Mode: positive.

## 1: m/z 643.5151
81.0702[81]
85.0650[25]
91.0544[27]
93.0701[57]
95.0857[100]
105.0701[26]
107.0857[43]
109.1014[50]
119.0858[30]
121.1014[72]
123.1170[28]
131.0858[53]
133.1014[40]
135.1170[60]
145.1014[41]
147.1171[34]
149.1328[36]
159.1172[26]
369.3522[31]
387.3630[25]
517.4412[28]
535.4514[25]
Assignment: Ranked ion formulas (unconfirmed): C37H71O8+ (92% of fragment height). The first would be C37H70O8 as [M+H]+. If C37H71O8+: main product ions: 95.0857 C7H11+, 81.0702 C6H9+. RT 9.1 min.

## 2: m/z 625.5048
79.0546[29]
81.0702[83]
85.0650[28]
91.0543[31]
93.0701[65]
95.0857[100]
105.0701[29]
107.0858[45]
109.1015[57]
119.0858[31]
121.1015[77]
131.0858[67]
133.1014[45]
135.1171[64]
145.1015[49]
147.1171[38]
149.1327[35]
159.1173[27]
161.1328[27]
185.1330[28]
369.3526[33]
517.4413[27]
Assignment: Fragment formulas: 95.0857 C7H11+, 81.0702 C6H9+. Ion formula probably C37H69O7+. Estimated probability 0.66. RT 9.1 min.

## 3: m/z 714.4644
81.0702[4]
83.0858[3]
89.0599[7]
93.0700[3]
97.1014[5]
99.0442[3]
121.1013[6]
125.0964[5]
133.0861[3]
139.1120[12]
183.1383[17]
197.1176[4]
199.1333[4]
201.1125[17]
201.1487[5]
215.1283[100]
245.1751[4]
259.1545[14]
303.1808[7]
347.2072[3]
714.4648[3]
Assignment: Assigned ions: 259.1545 C13H23O5+, 215.1283 C11H19O4+, 201.1125 C10H17O4+, 183.1383 C11H19O2+. Tentatively CCCCCCCCCC(=O)OCCOCCOCCOCCOCCOCCOCCOCCOCCOC(=O)CCCCC(=O)O or a related isomer (C34H64O14, [M+NH4]+). Estimated probability 0.50. RT 9.2 min.

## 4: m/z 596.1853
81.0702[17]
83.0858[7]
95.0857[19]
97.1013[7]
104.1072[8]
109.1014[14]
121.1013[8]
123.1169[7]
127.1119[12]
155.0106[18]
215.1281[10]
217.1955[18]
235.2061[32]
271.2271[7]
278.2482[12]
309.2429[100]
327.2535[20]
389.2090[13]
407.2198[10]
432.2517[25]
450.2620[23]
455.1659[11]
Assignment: Mass differences fit C2H8NO4P to 455.1659. Low-mass fragments fit 127.1119 C8H15O+, 121.1013 C9H13+, 109.1014 C8H13+, 95.0857 C7H11+, 81.0702 C6H9+. RT 9.2 min.

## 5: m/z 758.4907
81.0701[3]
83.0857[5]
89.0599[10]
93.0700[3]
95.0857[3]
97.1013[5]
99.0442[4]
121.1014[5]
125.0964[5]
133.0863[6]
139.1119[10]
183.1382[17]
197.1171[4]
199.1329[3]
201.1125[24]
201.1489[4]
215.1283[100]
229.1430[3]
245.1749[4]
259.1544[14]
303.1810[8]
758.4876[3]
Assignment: Ion formula probably C34H73NNaO15+. Another ion of the same compound would help confirm this. Estimated probability 0.60. RT 9.2 min.

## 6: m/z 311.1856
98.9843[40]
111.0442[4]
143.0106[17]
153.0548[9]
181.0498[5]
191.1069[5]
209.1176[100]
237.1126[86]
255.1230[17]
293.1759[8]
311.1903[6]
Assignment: Assigned ions: 255.1230 C13H19O5+, 237.1126 C13H17O4+, 209.1176 C12H17O3+, 153.0548 C8H9O3+. Likely formula C17H26O5 ([M+H]+, ion C17H27O5+). Estimated probability 0.82. RT 9.3 min.

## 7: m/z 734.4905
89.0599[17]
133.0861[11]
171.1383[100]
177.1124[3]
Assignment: Peaks explained: 171.1383 C10H19O2+, 89.0599 C4H9O2+. Likely CCCCCCCC(=O)OCCOCCOCCOCCOCCOCCOCCOCCOCCOCCOCCOCCOCCO (C34H68O15, [M+NH4]+). Estimated probability 0.73. RT 9.3 min.
Ranked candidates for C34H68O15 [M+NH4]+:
0.73 CCCCCCCC(=O)OCCOCCOCCOCCOCCOCCOCCOCCOCCOCCOCCOCCOCCO
0.04 CCCCC(CC)C(=O)OCCOCCOCCOCCOCCOCCOCCOCCOCCOCCOCCOCCOCCO
0.23 other

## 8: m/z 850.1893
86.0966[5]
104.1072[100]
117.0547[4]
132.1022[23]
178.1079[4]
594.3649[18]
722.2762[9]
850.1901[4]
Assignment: Low-mass fragments fit 132.1022 C6H14NO2+, 104.1072 C5H14NO+, 86.0966 C5H12N+. RT 9.3 min.

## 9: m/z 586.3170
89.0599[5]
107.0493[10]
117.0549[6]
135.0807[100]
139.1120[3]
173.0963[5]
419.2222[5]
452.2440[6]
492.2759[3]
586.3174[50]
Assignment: Ion formula probably C36H44NO6+. Class: Benzene and substituted derivatives. Estimated probability 0.84. RT 9.3 min.

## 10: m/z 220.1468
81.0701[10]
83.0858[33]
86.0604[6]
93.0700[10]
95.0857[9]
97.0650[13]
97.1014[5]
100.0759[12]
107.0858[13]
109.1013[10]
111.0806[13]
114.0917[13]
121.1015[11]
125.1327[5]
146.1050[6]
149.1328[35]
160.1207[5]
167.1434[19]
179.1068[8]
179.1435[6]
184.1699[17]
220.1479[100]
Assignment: Assigned ions: 184.1699 C11H22NO+, 114.0917 C6H12NO+, 97.0650 C6H9O+, 83.0858 C6H11+. Ion formula probably C11H23ClNO+. Estimated probability 0.78. RT 9.4 min.

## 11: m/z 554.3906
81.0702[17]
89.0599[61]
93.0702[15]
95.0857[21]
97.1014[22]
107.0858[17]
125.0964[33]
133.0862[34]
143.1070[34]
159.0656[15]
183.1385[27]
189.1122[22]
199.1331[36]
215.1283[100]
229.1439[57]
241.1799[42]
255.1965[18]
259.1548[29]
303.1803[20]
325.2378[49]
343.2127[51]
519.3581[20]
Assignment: Ion formula probably C27H56NO10+. Another ion of the same compound would help confirm this. Estimated probability 0.57. RT 9.4 min.

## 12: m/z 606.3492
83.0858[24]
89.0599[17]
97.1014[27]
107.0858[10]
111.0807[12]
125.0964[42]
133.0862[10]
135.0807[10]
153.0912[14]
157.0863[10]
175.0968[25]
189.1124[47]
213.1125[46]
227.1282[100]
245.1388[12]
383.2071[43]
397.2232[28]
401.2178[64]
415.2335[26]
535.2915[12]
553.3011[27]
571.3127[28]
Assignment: Ion formula probably C29H52NO12+. RT 9.5 min.

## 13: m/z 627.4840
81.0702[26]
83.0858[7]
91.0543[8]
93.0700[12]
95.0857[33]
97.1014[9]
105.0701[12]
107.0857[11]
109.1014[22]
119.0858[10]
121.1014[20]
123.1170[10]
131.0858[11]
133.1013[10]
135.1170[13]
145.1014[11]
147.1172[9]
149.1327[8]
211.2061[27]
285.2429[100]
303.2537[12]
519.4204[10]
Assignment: Peaks explained: 285.2429 C17H33O3+, 211.2061 C14H27O+, 95.0857 C7H11+, 81.0702 C6H9+. Ion formula probably C36H67O8+. Estimated probability 0.50. RT 9.5 min.

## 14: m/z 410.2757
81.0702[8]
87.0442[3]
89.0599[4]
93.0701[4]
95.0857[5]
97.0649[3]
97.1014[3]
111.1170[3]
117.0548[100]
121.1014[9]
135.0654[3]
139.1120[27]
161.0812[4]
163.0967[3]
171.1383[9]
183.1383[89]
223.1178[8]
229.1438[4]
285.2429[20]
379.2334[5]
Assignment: Fragment formulas: 183.1383 C11H19O2+, 117.0548 C5H9O3+. Likely formula C19H36O8 ([M+NH4]+, ion C19H40NO8+). Estimated probability 0.86. RT 9.5 min.

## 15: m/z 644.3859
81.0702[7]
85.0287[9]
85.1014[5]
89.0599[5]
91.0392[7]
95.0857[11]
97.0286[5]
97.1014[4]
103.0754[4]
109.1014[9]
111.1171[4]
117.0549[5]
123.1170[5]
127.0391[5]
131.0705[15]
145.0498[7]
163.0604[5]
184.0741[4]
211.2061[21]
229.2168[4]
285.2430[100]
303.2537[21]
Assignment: Ion formula probably C29H58NO14+. RT 9.5 min.

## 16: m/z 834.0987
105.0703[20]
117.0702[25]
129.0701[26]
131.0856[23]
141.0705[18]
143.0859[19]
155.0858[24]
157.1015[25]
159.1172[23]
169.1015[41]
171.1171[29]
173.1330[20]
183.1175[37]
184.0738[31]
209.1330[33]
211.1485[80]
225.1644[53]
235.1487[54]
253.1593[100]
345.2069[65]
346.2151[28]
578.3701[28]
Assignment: Low-mass fragments fit 171.1171 C13H15+, 169.1015 C13H13+, 157.1015 C12H13+, 129.0701 C10H9+, 117.0702 C9H9+. RT 9.5 min.

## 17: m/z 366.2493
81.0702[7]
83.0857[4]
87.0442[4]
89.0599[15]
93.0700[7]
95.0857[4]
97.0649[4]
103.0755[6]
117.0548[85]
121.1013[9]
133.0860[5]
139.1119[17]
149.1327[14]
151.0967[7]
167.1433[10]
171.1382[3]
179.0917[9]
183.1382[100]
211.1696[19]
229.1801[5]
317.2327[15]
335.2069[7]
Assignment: Likely formula C17H32O7 ([M+NH4]+, ion C17H36NO7+). This scan alone may not settle the call. Estimated probability 0.93. RT 9.5 min.

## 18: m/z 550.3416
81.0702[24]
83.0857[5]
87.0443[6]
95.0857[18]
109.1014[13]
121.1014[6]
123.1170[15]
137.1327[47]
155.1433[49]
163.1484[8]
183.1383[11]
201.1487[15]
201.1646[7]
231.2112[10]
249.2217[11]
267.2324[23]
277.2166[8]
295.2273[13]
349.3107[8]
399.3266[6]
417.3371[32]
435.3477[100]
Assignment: Assigned ions: 267.2324 C17H31O2+, 201.1487 C11H21O3+, 155.1433 C10H19O+, 137.1327 C10H17+, 95.0857 C7H11+, 81.0702 C6H9+. Likely formula C27H48O8S ([M+NH4]+, ion C27H52NO8S+). Estimated probability 0.89. RT 9.5 min.

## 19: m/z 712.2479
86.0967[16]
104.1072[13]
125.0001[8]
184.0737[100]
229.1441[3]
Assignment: Ranked ion formulas (unconfirmed): C36H39N3NaO11+ (96% of fragment height). Low-mass fragments fit 104.1072 C5H14NO+, 86.0967 C5H12N+. RT 9.5 min.

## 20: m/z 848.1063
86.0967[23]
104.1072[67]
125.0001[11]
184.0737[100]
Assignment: Low-mass fragments fit 104.1072 C5H14NO+, 86.0967 C5H12N+. RT 9.5 min.

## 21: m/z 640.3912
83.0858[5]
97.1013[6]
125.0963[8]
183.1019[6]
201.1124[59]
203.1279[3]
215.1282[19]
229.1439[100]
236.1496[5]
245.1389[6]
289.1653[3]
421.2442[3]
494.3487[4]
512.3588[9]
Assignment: Assigned ions: 512.3588 C28H50NO7+, 229.1439 C12H21O4+, 215.1282 C11H19O4+, 201.1124 C10H17O4+, 183.1019 C10H15O3+, 125.0963 C8H13O+. Ion formula probably C30H58NO13+. Estimated probability 0.56. RT 9.6 min.

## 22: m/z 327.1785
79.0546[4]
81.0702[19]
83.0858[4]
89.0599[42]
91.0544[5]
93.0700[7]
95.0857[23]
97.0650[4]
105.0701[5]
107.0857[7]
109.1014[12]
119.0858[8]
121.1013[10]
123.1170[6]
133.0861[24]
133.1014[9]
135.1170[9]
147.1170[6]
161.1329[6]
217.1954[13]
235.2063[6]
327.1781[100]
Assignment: Likely formula C15H28O6 ([M+Na]+, ion C15H28NaO6+). Another ion of the same compound would help confirm this. Estimated probability 0.81. RT 9.6 min.

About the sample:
Source given for the study: environmental samples
Instrument: Q Exactive
Material: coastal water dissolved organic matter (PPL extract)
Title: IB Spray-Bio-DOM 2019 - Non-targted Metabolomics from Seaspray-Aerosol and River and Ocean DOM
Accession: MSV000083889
